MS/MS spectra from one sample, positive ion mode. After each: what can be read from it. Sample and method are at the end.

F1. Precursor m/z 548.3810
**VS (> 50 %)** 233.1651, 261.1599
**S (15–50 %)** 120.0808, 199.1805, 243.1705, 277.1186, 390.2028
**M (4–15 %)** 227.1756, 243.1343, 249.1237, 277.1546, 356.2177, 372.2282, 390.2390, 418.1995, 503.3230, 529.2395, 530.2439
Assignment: Tentative composition C29H50N5O5+. Estimated probability 0.56. It comes off at 322 s.

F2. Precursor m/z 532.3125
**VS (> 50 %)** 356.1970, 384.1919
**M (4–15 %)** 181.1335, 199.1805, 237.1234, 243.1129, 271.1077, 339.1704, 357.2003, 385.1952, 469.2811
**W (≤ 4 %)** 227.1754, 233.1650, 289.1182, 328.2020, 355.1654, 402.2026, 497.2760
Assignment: Assigned ions: 384.1919 C21H26N3O4+, 356.1970 C20H26N3O3+, 271.1077 C15H15N2O3+, 243.1129 C14H15N2O2+, 237.1234 C12H17N2O3+, 181.1335 C10H17N2O+. Ion C27H42N5O6+, likely [M+NH4]+ of C27H38N4O6; structure open. Estimated probability 0.86. It comes off at 323 s.

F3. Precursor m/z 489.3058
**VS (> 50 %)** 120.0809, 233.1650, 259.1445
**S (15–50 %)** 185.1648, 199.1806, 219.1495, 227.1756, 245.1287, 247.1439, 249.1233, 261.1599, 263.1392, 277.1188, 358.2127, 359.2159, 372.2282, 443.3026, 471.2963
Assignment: Neutral losses: H2O to 471.2963. Ion C26H41N4O5+, likely [M+H]+ of C26H40N4O5; structure open. Estimated probability 0.82. It comes off at 323 s.

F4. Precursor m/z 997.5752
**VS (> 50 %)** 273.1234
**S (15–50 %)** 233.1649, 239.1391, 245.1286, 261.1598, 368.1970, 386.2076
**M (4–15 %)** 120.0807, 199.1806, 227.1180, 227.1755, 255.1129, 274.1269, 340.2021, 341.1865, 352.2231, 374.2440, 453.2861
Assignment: Fragment formulas: 273.1234 C15H17N2O3+, 261.1598 C15H21N2O2+. Tentative composition C54H77N8O10+. Estimated probability 0.82. It comes off at 327 s.

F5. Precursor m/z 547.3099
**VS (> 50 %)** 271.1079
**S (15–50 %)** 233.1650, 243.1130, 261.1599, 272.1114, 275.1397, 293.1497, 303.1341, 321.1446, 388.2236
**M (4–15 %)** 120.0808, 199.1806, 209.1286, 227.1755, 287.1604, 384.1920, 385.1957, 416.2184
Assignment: Tentative composition C28H43N4O7+. Another ion of the same compound would help confirm this. Estimated probability 0.71. It comes off at 328 s.

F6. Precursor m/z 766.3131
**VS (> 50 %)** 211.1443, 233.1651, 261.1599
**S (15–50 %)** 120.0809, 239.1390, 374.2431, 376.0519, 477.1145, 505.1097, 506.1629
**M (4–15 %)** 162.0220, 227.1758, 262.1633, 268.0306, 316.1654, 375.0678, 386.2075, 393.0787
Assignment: No formula scored well. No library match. It comes off at 330 s.

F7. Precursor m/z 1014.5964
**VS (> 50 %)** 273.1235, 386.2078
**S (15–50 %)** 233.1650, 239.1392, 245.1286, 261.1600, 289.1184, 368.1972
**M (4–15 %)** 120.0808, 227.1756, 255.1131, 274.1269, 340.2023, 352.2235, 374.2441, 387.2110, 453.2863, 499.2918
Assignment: Ion C54H80N9O10+, likely [2M+NH4]+ of C27H38N4O5; structure open. Another ion of the same compound would help confirm this. Estimated probability 0.87. It comes off at 331 s.

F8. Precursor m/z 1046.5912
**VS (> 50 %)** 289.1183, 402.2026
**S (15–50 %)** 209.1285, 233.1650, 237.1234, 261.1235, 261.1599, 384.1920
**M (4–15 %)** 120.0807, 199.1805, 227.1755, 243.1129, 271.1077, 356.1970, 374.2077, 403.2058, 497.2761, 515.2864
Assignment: Ion C54H80N9O12+, likely [2M+NH4]+ of C27H38N4O6; structure open. Class: Carboxylic acids and derivatives. Another ion of the same compound would help confirm this. Estimated probability 0.81. It comes off at 332 s.

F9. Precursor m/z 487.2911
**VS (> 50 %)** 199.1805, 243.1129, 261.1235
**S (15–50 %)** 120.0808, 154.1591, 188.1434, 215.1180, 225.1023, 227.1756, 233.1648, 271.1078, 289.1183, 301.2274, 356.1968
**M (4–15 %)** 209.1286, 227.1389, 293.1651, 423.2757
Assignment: Neutral losses: CH2O2 + H2O to 423.2757. Ion C26H39N4O5+, likely [M+H]+ of C26H38N4O5; structure open. Estimated probability 0.74. It comes off at 333 s.

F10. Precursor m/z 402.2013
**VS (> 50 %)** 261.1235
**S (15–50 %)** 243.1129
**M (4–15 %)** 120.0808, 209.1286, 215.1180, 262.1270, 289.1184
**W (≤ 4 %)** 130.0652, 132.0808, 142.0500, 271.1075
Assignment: Tentative composition C21H28N3O5+. Estimated probability 0.56. It comes off at 334 s.

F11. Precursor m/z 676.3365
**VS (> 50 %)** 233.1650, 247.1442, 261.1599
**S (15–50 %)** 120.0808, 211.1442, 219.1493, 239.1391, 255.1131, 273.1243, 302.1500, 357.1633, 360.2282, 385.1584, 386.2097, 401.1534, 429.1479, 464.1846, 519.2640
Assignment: No formula scored well. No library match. It comes off at 335 s.

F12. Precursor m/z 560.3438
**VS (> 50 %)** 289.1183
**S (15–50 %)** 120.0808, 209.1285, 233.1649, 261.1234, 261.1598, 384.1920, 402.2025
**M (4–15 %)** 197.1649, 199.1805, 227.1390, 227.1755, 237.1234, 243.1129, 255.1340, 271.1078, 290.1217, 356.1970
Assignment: Peaks explained: 402.2025 C21H28N3O5+, 289.1183 C15H17N2O4+, 261.1598 C15H21N2O2+, 261.1234 C14H17N2O3+, 233.1649 C14H21N2O+, 209.1285 C11H17N2O2+. Tentative composition C29H46N5O6+. Estimated probability 0.72. It comes off at 335 s.

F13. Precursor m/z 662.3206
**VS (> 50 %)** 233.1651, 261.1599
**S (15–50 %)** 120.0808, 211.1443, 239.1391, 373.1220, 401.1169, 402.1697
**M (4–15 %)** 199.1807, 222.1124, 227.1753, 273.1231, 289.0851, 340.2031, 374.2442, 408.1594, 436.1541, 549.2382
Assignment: Ion C32H48N5O8S+, likely [M+H]+ of C32H47N5O8S; structure open. Estimated probability 0.81. It comes off at 335 s.

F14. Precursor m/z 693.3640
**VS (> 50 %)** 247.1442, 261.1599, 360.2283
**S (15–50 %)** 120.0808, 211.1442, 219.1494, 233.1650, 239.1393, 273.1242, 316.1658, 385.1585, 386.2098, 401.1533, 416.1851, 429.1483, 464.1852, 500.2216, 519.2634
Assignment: No formula scored well. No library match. It comes off at 338 s.

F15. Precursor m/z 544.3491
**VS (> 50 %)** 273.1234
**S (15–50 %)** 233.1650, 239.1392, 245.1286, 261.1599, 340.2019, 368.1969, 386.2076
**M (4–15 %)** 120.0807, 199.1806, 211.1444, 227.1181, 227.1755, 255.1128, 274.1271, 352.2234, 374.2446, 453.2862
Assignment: Fragment formulas: 386.2076 C21H28N3O4+, 273.1234 C15H17N2O3+, 245.1286 C14H17N2O2+. Tentative composition C29H46N5O5+. Estimated probability 0.72. It comes off at 339 s.

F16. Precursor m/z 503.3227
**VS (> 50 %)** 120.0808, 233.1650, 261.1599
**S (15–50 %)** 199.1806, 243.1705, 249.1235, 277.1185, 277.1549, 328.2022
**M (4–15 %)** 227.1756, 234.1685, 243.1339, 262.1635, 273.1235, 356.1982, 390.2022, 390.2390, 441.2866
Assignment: Ion C27H43N4O5+, likely [M+H]+ of C27H42N4O5; structure open. Estimated probability 0.90. It comes off at 340 s.
Ranked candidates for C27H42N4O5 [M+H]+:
CCC(C)C1N=C(O)C(Cc2ccccc2)N=C(O)C(C(C)C(C)O)N=C(O)C(C(C)CC)N=C1O, p=0.12
none of these, p=0.88

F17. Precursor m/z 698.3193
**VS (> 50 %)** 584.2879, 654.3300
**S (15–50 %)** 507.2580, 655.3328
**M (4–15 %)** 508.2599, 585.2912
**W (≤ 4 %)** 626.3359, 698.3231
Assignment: Neutral losses: CO2 to 654.3300. Tentative formulas, best first: C34H52NO12S+ 0.13; C37H48NO12+ 0.08. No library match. It comes off at 341 s.

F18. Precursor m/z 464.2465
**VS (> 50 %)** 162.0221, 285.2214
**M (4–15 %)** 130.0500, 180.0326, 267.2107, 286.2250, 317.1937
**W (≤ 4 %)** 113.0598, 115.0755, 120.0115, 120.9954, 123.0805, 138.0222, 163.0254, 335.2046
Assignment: Tentative formulas, best first: C25H38NO5S+ 0.61. Under C25H38NO5S+: fragments: 317.1937 C20H29OS+, 285.2214 C20H29O+, 267.2107 C20H27+, 180.0326 C5H10NO4S+, 162.0221 C5H8NO3S+, 130.0500 C5H8NO3+. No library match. It comes off at 348 s.

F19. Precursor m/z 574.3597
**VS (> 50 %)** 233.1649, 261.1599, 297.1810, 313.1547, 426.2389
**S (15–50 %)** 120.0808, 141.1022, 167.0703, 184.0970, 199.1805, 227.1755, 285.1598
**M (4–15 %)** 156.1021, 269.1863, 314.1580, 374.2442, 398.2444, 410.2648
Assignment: Assigned ions: 426.2389 C24H32N3O4+, 313.1547 C18H21N2O3+, 297.1810 C15H25N2O4+, 285.1598 C17H21N2O2+, 261.1599 C15H21N2O2+, 233.1649 C14H21N2O+. Ion C30H48N5O6+, likely [M+NH4]+ of C30H44N4O6; structure open. Estimated probability 0.78. It comes off at 349 s.

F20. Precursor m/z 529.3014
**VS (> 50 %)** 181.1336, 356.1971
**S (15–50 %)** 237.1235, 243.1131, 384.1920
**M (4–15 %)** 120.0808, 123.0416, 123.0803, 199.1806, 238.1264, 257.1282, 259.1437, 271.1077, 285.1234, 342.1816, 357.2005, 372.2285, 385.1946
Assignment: Ion C28H41N4O6+, likely [M+H]+ of C28H40N4O6; structure open. Estimated probability 0.84. It comes off at 354 s.

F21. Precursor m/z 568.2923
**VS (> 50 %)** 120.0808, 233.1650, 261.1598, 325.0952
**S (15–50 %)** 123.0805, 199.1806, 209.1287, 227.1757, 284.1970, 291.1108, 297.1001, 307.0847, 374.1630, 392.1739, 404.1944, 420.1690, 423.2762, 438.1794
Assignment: Fragments with one fitting formula: 123.0805 C8H11O+. No formula scored well. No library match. It comes off at 357 s.

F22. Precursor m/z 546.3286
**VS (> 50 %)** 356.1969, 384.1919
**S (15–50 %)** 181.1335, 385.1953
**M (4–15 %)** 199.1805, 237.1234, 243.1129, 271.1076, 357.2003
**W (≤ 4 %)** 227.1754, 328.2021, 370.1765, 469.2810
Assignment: Fragments: 384.1919 C21H26N3O4+, 356.1969 C20H26N3O3+, 271.1076 C15H15N2O3+, 243.1129 C14H15N2O2+, 237.1234 C12H17N2O3+, 181.1335 C10H17N2O+. Tentative composition C28H44N5O6+. Estimated probability 0.75. It comes off at 358 s.

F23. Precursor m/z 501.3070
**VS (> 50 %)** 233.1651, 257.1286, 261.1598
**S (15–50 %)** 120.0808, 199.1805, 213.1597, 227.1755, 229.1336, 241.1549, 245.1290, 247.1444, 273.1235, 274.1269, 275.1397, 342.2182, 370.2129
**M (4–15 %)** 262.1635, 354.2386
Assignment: Fragment formulas: 342.2182 C20H28N3O2+, 273.1235 C15H17N2O3+, 261.1598 C15H21N2O2+, 257.1286 C15H17N2O2+, 233.1651 C14H21N2O+, 227.1755 C12H23N2O2+. Ion C27H41N4O5+, likely [M+H]+ of C27H40N4O5; structure open. Estimated probability 0.78. It comes off at 360 s.

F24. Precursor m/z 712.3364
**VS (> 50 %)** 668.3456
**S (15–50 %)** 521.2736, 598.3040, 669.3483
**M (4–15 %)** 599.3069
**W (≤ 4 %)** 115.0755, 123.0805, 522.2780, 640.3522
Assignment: Neutral losses: CO2 to 668.3456. Tentative formulas, best first: C31H54NO17+ 0.48. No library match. It comes off at 363 s.

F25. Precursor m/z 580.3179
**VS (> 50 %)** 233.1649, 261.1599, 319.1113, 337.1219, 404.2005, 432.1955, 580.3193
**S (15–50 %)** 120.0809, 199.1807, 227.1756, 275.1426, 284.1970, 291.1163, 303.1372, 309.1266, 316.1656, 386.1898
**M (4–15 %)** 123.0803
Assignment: No formula scored well. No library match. It comes off at 364 s.

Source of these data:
Species: Streptomyces sp.
Instrument: Q Exactive
Medium: ISP-2 agar
Method: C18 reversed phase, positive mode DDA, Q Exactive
Material: culture extract
Extract: methanol
Time: 14 days
Study: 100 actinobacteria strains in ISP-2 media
